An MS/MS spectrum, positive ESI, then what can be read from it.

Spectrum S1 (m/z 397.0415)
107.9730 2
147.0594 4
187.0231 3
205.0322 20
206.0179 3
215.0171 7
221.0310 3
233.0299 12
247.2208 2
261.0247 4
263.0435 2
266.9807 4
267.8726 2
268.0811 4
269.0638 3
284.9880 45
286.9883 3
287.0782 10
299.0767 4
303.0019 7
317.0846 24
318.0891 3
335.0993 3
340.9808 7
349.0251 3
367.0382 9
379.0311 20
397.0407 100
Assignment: Precursor loses H2O to 379.0311, C4H8 to 340.9808, SO3 to 317.0846. Formula candidates: C18H15FKN2O3S+ (89% of fragment height). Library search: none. Elutes at 0.6 min.

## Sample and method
Species: Homo sapiens
Instrument: Q Exactive
Preparation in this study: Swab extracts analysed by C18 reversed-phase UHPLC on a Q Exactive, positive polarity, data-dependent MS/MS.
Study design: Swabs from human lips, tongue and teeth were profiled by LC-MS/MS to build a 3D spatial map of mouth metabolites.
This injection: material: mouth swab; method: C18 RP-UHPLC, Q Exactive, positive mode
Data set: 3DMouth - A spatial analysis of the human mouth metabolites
